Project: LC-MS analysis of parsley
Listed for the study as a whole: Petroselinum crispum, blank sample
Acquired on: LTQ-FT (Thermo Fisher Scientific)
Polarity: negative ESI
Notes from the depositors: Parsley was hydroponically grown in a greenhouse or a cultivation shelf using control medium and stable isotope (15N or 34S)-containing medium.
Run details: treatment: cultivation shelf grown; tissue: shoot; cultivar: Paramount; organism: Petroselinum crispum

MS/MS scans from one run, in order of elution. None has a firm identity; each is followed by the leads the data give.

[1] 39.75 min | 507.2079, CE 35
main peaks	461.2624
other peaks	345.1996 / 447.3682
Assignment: Ion formula probably C22H35O13-. This scan alone may not settle the call. Much of the strong signal is not assigned to this ion.

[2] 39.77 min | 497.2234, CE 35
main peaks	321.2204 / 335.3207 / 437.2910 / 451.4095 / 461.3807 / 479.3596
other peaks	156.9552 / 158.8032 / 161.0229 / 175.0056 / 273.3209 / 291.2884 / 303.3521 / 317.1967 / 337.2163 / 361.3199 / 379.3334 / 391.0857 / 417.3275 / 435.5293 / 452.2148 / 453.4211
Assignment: Ion formula probably C21H37O13-. This scan alone may not settle the call. Much of the strong signal is not assigned to this ion.

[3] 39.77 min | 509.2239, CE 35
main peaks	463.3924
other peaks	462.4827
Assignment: Composition C22H37O13-; not identified further. This scan alone may not settle the call. Much of the strong signal is not assigned to this ion.

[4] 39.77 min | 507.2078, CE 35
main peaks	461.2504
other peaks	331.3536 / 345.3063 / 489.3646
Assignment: Ion formula probably C22H35O13-. This scan alone may not settle the call. Much of the strong signal is not assigned to this ion.

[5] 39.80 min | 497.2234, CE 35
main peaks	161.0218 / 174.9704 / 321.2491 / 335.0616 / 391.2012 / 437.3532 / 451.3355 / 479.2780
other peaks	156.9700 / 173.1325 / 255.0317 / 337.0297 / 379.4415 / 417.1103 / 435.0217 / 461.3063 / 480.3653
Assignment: Ion formula probably C21H37O13-. This scan alone may not settle the call. Much of the strong signal is not assigned to this ion.

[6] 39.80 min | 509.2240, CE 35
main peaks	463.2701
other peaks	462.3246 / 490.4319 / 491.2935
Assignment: Composition C22H37O13-; not identified further. This scan alone may not settle the call. Much of the strong signal is not assigned to this ion.

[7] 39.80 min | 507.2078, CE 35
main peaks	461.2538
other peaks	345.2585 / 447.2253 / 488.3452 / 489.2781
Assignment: Ion formula probably C22H35O13-. This scan alone may not settle the call. Much of the strong signal is not assigned to this ion.

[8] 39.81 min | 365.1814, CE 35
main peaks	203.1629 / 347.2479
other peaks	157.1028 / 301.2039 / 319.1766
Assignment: Composition C16H29O9-; not identified further. This scan alone may not settle the call. Much of the strong signal is not assigned to this ion.

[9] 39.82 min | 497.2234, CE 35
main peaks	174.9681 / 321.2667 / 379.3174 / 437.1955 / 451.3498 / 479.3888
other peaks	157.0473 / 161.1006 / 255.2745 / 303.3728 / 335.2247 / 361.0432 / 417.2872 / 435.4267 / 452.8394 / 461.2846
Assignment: Ion formula probably C21H37O13-. This scan alone may not settle the call. Much of the strong signal is not assigned to this ion.

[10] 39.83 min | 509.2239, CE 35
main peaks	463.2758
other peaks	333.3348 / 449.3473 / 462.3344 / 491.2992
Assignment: Composition C22H37O13-; not identified further. This scan alone may not settle the call. Much of the strong signal is not assigned to this ion.

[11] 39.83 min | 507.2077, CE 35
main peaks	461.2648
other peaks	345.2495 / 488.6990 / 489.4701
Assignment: Ion formula probably C22H35O13-. This scan alone may not settle the call. Much of the strong signal is not assigned to this ion.

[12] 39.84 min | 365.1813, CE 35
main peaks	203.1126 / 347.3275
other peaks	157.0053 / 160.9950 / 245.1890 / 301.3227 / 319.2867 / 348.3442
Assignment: Composition C16H29O9-; not identified further. This scan alone may not settle the call. Much of the strong signal is not assigned to this ion.

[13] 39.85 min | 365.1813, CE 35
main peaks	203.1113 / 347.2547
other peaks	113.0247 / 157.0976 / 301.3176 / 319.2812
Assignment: Composition C16H29O9-; not identified further. This scan alone may not settle the call. Much of the strong signal is not assigned to this ion.

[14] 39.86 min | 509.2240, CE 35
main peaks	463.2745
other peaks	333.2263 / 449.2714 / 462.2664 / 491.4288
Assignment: Composition C22H37O13-; not identified further. This scan alone may not settle the call. Much of the strong signal is not assigned to this ion.

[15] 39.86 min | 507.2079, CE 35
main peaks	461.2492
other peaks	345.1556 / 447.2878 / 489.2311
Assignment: Ion formula probably C22H35O13-. This scan alone may not settle the call. Much of the strong signal is not assigned to this ion.

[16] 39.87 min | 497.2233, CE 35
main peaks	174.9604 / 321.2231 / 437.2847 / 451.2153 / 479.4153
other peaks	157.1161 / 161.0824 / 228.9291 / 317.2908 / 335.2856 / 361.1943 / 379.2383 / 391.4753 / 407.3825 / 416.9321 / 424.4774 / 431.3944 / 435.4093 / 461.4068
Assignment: Ion formula probably C21H37O13-. This scan alone may not settle the call. Much of the strong signal is not assigned to this ion.

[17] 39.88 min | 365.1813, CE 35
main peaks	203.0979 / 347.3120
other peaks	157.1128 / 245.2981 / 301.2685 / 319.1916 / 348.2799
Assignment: Composition C16H29O9-; not identified further. This scan alone may not settle the call. Much of the strong signal is not assigned to this ion.

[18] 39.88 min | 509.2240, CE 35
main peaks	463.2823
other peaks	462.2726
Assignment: Composition C22H37O13-; not identified further. This scan alone may not settle the call. Much of the strong signal is not assigned to this ion.

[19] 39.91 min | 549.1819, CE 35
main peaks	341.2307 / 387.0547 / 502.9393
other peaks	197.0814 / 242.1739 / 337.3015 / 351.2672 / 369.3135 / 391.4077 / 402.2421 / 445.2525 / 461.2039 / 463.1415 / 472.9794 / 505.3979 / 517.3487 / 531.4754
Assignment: Ion formula probably C23H33O15-. This scan alone may not settle the call.

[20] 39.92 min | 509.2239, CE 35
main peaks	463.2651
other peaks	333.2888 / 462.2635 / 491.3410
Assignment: Composition C22H37O13-; not identified further. This scan alone may not settle the call. Much of the strong signal is not assigned to this ion.

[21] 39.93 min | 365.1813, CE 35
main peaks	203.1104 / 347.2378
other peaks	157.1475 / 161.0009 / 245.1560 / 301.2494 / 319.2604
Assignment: Composition C16H29O9-; not identified further. This scan alone may not settle the call. Much of the strong signal is not assigned to this ion.

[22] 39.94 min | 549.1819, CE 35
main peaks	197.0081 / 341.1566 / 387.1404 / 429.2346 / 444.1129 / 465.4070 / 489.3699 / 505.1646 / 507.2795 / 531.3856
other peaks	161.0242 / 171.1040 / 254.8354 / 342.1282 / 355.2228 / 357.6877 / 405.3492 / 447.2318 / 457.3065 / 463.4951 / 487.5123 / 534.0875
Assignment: Ion formula probably C23H33O15-. This scan alone may not settle the call. Much of the strong signal is not assigned to this ion.
